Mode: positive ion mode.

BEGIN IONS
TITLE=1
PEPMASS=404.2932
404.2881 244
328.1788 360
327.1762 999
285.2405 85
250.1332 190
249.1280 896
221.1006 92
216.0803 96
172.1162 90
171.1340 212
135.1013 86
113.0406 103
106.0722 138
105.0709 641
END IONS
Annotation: Composition C26H39NNaO+; not identified further. Another ion of the same compound would help confirm this. Much of the strong signal is not assigned to this ion. Observed at 7.6 min.

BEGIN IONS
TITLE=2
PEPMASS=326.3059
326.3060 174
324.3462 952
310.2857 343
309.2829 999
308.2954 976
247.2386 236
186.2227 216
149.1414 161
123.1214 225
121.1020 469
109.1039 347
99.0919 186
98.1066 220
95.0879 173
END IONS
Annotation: Composition C20H40NO2+; not identified further. Observed at 7.1 min.

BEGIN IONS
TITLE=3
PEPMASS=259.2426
190.1687 282
189.1647 999 C14H21+ (C5H10 lost)
178.1702 118
177.1661 853
148.1300 88
147.1141 140
135.1165 123 C10H15+
133.1012 368 C10H13+
121.1001 196 C9H13+
119.0836 92
109.1044 327
107.0860 294 C8H11+
105.0711 192 C8H9+
95.0839 173
END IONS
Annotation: Tentative composition C19H31+. A better scan would help confirm this. Observed at 7.5 min.

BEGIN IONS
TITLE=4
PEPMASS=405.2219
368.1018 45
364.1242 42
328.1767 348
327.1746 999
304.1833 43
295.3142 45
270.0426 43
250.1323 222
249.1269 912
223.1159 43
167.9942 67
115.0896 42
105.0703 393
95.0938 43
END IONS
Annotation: Losses from the precursor: C6H6 to 327.1746. By mass alone: 105.0703 C8H9+. Observed at 7.2 min.

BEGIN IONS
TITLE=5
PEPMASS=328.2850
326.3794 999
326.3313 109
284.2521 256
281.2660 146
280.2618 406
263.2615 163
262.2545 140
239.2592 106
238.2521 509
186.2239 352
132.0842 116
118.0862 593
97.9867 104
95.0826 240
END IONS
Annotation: Likely formula C19H37NO3 ([M+H]+, ion C19H38NO3+). Observed at 6.9 min.

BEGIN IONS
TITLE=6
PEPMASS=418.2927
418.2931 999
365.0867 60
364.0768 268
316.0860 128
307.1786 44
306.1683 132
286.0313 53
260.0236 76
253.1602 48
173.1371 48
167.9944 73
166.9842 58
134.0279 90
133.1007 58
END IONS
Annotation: Tentative composition C25H40NO4+. A better scan would help confirm this. Observed at 7.6 min.

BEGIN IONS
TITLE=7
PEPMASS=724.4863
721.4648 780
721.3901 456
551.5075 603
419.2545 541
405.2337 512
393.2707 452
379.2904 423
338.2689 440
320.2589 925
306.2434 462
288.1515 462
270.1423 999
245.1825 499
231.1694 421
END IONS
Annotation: No annotation. Observed at 7.2 min.

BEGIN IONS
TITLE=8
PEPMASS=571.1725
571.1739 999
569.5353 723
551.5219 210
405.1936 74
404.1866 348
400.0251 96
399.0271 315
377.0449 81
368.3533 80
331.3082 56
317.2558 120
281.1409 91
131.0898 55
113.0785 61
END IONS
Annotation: Tentative composition C27H36N2NaO4S3+. Another ion of the same compound would help confirm this. Observed at 7.7 min.

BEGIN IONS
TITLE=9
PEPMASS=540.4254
540.4214 215 C31H58NO6+ (precursor)
422.4000 21
374.7110 21
366.3382 75 C23H44NO2+
342.3259 41
341.3248 261
340.3212 999 C21H42NO2+
300.2935 29
284.2657 95
283.2631 426 C18H35O2+
281.2061 52
133.0862 17
123.1165 151 C9H15+
102.0911 63 C5H12NO+
END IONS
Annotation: Likely formula C31H57NO6 ([M+H]+, ion C31H58NO6+). Class: Fatty Acyls. Observed at 6.9 min.
Chance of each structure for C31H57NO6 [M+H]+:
  CCCCCCCCCCCCCCCC(=O)OCCN1C(C)(C)CC(OC(=O)CCC(=O)O)CC1(C)C (in silico) 0.23
  none of these 0.77

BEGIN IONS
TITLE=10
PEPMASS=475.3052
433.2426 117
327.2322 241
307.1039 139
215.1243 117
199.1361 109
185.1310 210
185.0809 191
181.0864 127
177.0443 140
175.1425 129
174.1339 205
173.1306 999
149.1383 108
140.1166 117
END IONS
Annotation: Tentative composition C28H43O6+. A better scan would help confirm this. Much of the strong signal is not assigned to this ion. Observed at 7.3 min.

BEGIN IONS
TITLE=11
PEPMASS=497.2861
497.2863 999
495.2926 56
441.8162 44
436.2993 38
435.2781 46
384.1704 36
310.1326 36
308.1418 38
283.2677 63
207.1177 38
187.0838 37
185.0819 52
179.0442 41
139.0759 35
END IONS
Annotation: Tentative composition C28H42NaO6+. Another ion of the same compound would help confirm this. Observed at 7.3 min.

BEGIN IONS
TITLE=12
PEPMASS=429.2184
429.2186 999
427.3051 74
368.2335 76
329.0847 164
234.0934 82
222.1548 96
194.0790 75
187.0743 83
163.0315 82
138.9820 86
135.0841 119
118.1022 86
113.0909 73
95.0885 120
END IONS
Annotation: Tentative composition C30H30NaO+. Another ion of the same compound would help confirm this. Observed at 7.5 min.

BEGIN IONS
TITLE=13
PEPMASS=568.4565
568.4565 160 C33H62NO6+ (precursor)
450.4261 18
394.3654 74 C25H48NO2+
370.3518 34
369.3569 197
368.3513 999 C23H46NO2+
328.3251 38
312.2965 93
311.2936 278 C20H39O2+
284.1888 24
283.2609 51
123.1185 121
103.0972 28
102.0931 92
END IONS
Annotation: Likely formula C33H61NO6 ([M+H]+, ion C33H62NO6+). A better scan would help confirm this. Observed at 7.4 min.
Chance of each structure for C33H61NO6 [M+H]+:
  CCCCCCCCCCCCCCCCCC(=O)OCCN1C(C)(C)CC(OC(=O)CCC(=O)O)CC1(C)C (in silico) 0.18
  none of these 0.82

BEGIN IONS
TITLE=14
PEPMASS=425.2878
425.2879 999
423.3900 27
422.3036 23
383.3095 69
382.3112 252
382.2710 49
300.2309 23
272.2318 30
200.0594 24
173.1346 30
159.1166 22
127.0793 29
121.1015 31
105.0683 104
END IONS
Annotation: By mass alone: 159.1166 C12H15+, 121.1015 C9H13+. Observed at 7.5 min.

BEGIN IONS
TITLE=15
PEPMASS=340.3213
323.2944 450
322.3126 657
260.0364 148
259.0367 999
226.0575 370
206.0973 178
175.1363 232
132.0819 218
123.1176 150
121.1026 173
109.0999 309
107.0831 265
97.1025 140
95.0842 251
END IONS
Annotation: Composition C21H42NO2+; not identified further. Observed at 7.4 min.

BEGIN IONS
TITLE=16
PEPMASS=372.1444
372.1446 433 C21H26NOS2+ (precursor)
317.0818 245
316.0823 999 C17H18NOS2+ (C4H8 lost)
261.0298 73
260.0213 378 C13H10NOS2+
192.1437 35
191.1433 199 C13H19O+
176.1501 37
166.9865 44
150.0982 39
149.0995 58 C7H17OS+
135.0833 74 C6H15OS+
109.0906 39
107.0505 39
END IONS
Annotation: Likely formula C21H25NOS2 ([M+H]+, ion C21H26NOS2+). Observed at 7.6 min.
Chance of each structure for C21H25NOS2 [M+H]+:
  CC(C)(C)c1cc(Sc2nc3ccccc3s2)cc(C(C)(C)C)c1O (in silico) 0.19
  CC(C)(C)c1cc(Sc2nc3ccccc3s2)c(O)c(C(C)(C)C)c1 (in silico) 0.04
  none of these 0.77

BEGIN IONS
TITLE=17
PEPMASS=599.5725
322.2671 144
310.2761 144 C19H36NO2+
309.2761 269
302.2437 113
301.2909 205
300.2894 999 C18H38NO2+
299.3422 136 C19H43N2+
284.2696 72
283.2609 455
282.2798 79 C18H36NO+
133.0858 110
123.1157 109 C9H15+
116.0714 82 C5H10NO2+
95.0895 83
END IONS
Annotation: Composition C36H75N2O4+; not identified further. A better scan would help confirm this. Observed at 6.9 min.

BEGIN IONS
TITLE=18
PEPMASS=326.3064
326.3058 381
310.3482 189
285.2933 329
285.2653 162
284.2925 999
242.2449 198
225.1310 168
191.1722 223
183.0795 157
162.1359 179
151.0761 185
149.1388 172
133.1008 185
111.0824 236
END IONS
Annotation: Tentative composition C20H40NO2+. Much of the strong signal is not assigned to this ion. Observed at 7.8 min.

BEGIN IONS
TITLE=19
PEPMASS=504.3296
504.3288 999 C27H47NNaO6+ (precursor)
445.3151 181
444.3132 508 C27H42NO4+ (H5NaO2 lost)
392.2070 244 C19H31NNaO6+
334.1982 66 C17H29NNaO4+
332.1830 208 C17H27NNaO4+
254.1416 183
237.1274 90 C17H17O+
236.1288 437 C13H18NO3+
216.1000 62 C11H15NNaO2+
208.1344 117 C12H18NO2+
191.1309 63 C12H17NO+•
190.1238 83 C12H16NO+
163.1125 74 C11H15O+
END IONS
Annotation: Tentative composition C27H47NNaO6+. Observed at 7.6 min.

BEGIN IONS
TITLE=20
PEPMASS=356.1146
356.1137 956 C20H22NOS2+ (precursor)
322.1316 168
300.0537 228 C16H14NOS2+ (C4H8 lost)
266.0614 164
190.1384 108
189.1269 280 C13H17O+
175.1112 177 C12H15O+
167.9955 286
149.0352 134
148.0264 86
147.0813 159 C10H11O+
145.0723 85
134.0706 176
133.0658 999 C9H9O+
END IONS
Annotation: Tentative composition C20H22NOS2+. Observed at 7.1 min.

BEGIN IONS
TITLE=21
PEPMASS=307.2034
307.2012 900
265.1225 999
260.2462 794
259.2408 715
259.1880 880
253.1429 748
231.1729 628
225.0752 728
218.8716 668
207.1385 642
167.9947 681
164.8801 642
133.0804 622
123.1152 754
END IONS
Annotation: Tentative composition C20H28NaO+. Another ion of the same compound would help confirm this. Much of the strong signal is not assigned to this ion. Observed at 7.2 min.

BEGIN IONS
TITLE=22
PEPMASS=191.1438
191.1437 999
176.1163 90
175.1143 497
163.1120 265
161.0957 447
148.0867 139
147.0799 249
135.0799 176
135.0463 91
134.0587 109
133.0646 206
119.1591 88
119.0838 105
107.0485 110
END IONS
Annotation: Tentative composition C13H19O+. Observed at 7.7 min.

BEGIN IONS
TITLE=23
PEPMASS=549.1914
397.0542 189
396.0535 492 C18H20O4S3+•
395.1244 74 C22H23N2OS2+
395.0536 999 C17H19N2O3S3+
378.0547 99
377.0471 445 C17H17N2O2S3+
295.1803 69 C19H23N2O+
228.0697 517 C10H14NO3S+
224.0211 185 C10H10NOS2+
184.0434 497 C8H10NO2S+
167.9943 989 C7H6NS2+
156.0231 75
155.0184 566 C4H11O2S2+
127.1510 67
END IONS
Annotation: Likely formula C27H36N2O4S3 ([M+H]+, ion C27H37N2O4S3+). Observed at 7.7 min.

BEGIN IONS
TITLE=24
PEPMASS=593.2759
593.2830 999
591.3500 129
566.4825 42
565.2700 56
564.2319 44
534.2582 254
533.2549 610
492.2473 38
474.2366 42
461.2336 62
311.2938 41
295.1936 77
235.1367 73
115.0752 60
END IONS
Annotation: Losses from the precursor: C2H4O2 to 533.2549, C5H8O4 to 461.2336. Observed at 7.8 min.

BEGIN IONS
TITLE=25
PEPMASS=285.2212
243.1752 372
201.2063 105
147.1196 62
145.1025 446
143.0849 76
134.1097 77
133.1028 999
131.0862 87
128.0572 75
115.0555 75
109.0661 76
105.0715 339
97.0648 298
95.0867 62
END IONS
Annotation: Tentative composition C20H29O+. Much of the strong signal is not assigned to this ion. Observed at 7.1 min.

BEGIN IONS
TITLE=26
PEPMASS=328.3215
328.3258 80
312.3019 154
311.2957 724 C20H39O2+ (NH3 lost)
310.3098 999 C20H40NO+ (H2O lost)
267.2683 50 C18H35O+ (C2H7NO lost)
251.1431 65
202.1142 40
120.0881 70
115.0830 34
110.1080 42
109.0985 47
105.0714 147
95.1049 36
95.0840 206
END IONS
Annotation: [M+H]+ of C20H41NO2; probably NAE 18:0, CCCCCCCCCCCCCCCCCC(=O)NCCO or a near isomer. Observed at 7.5 min.
Chance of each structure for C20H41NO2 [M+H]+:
  NAE 18:0, CCCCCCCCCCCCCCCCCC(=O)NCCO 0.34
  none of these 0.66

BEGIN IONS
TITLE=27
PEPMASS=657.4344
655.4357 269
527.2996 228 C31H43O7+
471.2388 201 C27H35O7+
416.1732 88
415.1706 160
324.1907 218
323.1870 963 C18H27O5+
311.2937 81 C20H39O2+
268.1242 86
267.1232 999 C14H19O5+
219.1738 185 C15H23O+
163.1111 217 C11H15O+
161.0820 107 C7H13O4+
149.0586 90 C9H9O2+
END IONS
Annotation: [M+H]+ of C39H60O8; best candidate, uncertain: CC(C)(C)c1cc(CCC(=O)OCC(CO)(CO)COC(=O)CCc2cc(C(C)(C)C)c(O)c(C(C)(C)C)c2)cc(C(C)(C)C)c1O. Class: Benzene and substituted derivatives. Observed at 7.5 min.
Chance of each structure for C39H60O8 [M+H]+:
  CC(C)(C)c1cc(CCC(=O)OCC(CO)(CO)COC(=O)CCc2cc(C(C)(C)C)c(O)c(C(C)(C)C)c2)cc(C(C)(C)C)c1O 0.62
  CC(C)(C)c1cc(CCC(=O)OCC(C)(COC(=O)CCc2cc(C(C)(C)C)c(O)c(C(C)(C)C)c2)C(O)O)cc(C(C)(C)C)c1O 0.07
  none of these 0.31

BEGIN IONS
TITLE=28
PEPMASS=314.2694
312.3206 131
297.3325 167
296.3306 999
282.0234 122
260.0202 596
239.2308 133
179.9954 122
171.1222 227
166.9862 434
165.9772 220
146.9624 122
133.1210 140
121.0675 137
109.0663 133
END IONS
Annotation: Tentative composition C18H36NO3+. Much of the strong signal is not assigned to this ion. Observed at 6.9 min.

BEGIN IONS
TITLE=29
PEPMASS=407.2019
329.1514 162 C23H21O2+ (C6H6 lost)
317.2012 238
304.1397 149
303.1386 383 C21H19O2+
278.7018 155
251.1039 131
225.0958 269
213.1402 141
192.1864 128
191.1422 307 C13H19O+
177.1098 131
105.0701 940 C8H9+
105.0342 999 C7H5O+
103.0623 218
END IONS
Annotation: Likely formula C29H26O2 ([M+H]+, ion C29H27O2+). Class: Benzene and substituted derivatives. A better scan would help confirm this. Observed at 6.8 min.

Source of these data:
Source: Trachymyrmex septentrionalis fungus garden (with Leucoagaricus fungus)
Mass spectrometer: maXis
Method: UPLC C18 reversed phase, maXis Q-TOF, ESI positive
Latitude and longitude as deposited: 34.58 N, 78.45 W
Setting: North Carolina (colony collection site)
Extract: dichloromethane-methanol 2:1
Material: fungus garden
Health: healthy
Project: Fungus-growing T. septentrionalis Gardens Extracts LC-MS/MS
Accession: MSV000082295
